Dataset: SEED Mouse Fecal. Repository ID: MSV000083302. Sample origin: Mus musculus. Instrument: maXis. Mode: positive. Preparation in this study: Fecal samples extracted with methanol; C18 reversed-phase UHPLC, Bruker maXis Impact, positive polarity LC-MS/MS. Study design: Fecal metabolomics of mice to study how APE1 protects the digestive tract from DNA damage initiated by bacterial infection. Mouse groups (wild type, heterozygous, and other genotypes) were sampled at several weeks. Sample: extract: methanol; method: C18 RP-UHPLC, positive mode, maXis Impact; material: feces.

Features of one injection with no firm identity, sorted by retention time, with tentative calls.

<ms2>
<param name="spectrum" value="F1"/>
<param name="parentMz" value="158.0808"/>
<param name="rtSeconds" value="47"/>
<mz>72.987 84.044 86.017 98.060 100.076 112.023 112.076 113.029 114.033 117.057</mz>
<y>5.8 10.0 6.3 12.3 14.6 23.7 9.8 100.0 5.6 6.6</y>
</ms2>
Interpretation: Best ion formula, uncertain: C7H12NO3+. This spectrum alone may not be enough to confirm it. Much of the strong signal is not assigned to this ion.

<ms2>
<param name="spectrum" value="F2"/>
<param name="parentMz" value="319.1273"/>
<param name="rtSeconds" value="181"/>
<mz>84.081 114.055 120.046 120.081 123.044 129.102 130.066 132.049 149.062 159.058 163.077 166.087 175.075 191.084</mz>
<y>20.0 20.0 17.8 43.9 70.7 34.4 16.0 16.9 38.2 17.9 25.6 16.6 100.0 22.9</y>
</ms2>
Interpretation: Best ion formula, uncertain: C16H19N2O5+. This spectrum alone may not be enough to confirm it. Confidence 0.50.
Peak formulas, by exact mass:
  175.075 = C11H11O2+ (C5H8N2O3 lost)
  166.087 = C9H12NO2+ (C7H7NO3 lost)
  130.066 = C9H8N+ (C7H11NO5 lost)
  129.102 = C6H13N2O+ (C10H6O4 lost)
  123.044 = C7H7O2+ (C9H12N2O3 lost)
  120.081 = C8H10N+ (C8H9NO5 lost)
  114.055 = C5H8NO2+
  84.081 = C5H10N+

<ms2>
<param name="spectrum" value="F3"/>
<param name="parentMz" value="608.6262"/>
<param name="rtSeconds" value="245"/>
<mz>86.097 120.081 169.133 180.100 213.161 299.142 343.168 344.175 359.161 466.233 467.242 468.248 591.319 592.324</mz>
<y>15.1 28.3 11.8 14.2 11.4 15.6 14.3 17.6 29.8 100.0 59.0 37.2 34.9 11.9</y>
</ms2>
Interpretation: Fragments with one fitting formula: 120.081 C8H10N+. Often a marker: 120.081 (phenylalanine immonium); isomers are possible.

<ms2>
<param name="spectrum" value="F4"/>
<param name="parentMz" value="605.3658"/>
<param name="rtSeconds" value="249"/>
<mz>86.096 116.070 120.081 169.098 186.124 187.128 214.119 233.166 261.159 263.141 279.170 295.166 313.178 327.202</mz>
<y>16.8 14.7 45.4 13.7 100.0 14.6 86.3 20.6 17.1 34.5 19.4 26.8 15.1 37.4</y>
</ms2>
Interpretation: Fragments with one fitting formula: 120.081 C8H10N+, 116.070 C5H10NO2+, 86.096 C5H12N+. Often a marker: 120.081 (phenylalanine immonium), 86.096 (leucine or isoleucine immonium); isomers are possible.

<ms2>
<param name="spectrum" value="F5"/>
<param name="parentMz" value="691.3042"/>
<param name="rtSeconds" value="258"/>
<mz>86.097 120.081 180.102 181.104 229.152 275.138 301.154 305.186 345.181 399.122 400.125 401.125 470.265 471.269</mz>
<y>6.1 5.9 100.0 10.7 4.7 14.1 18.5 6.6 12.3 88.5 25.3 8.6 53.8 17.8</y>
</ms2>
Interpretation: Fragments with one fitting formula: 120.081 C8H10N+, 86.097 C5H12N+.

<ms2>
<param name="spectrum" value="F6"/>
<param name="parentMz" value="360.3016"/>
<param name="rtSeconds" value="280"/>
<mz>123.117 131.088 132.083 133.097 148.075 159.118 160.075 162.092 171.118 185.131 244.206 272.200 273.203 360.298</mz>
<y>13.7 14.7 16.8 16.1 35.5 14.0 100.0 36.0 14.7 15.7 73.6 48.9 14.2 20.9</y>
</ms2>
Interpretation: Ranked ion formulas (unconfirmed): C22H38N3O+ (60% of fragment height). Fragments with one fitting formula: 123.117 C9H15+.

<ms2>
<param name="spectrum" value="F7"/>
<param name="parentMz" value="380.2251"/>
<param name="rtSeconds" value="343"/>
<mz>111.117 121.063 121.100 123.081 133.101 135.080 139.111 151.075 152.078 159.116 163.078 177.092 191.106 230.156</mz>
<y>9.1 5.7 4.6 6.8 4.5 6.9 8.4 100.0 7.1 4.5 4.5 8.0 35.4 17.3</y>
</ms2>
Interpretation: C21H34NO3S+; most likely C21H33NO3S as [M+H]+. No structure assigned. Likely class: Benzopyrans. Confidence 0.88.
Peak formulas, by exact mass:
  230.156 = C12H24NOS+ (C9H10O2 lost)
  191.106 = C12H15O2+ (C9H19NOS lost)
  177.092 = C11H13O2+
  163.078 = C7H15O2S+
  159.116 = C12H15+
  151.075 = C9H11O2+
  139.111 = C9H15O+
  135.080 = C9H11O+
  133.101 = C10H13+
  123.081 = C8H11O+
  121.100 = C9H13+
  111.117 = C8H15+
Ranked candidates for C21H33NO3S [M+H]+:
  CSCCNC(=O)C(C)CCCC1(C)CCc2cc(O)c(C)c(C)c2O1 (in silico): 20%
  other: 80%

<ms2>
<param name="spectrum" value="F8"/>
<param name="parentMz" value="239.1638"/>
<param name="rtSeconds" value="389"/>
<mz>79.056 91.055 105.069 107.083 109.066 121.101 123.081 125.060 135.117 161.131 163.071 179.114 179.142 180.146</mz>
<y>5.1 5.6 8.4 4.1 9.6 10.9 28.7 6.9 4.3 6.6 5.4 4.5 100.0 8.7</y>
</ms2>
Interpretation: C14H23O3+; most likely C14H22O3 as [M+H]+. No structure assigned. Confidence 0.87.
Peak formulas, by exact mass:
  179.142 = C12H19O+ (C2H4O2 lost)
  135.117 = C10H15+ (C4H8O3 lost)
  125.060 = C7H9O2+ (C7H14O lost)
  123.081 = C8H11O+ (C6H12O2 lost)
  121.101 = C9H13+ (C5H10O3 lost)
  105.069 = C8H9+ (C6H14O3 lost)
Ranked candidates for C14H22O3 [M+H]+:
  (4,4,6,7-tetramethyl-2-oxo-7-bicyclo[4.2.0]octanyl) acetate, CC(=O)OC1(C)CC2C(=O)CC(C)(C)CC21C: 11%
  3-(2,6,6-trimethyl-3-oxocyclohexen-1-yl)propyl acetate, CC(=O)OCCCC1=C(C)C(=O)CCC1(C)C: 6%
  (5-hexyl-1-methyl-4-oxocyclopent-2-en-1-yl) acetate, CCCCCCC1C(=O)C=CC1(C)OC(C)=O: 3%
  methyl 2-methyl-4-oxo-6-pentylcyclohex-2-ene-1-carboxylate, CCCCCC1CC(=O)C=C(C)C1C(=O)OC: 3%
  other: 77%

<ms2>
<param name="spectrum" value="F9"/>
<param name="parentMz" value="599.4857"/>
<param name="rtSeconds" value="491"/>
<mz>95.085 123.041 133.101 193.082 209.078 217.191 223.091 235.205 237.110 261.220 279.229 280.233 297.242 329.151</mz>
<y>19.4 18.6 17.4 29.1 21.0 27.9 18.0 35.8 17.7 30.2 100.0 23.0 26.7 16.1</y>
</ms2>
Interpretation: Fragments with one fitting formula: 133.101 C10H13+.
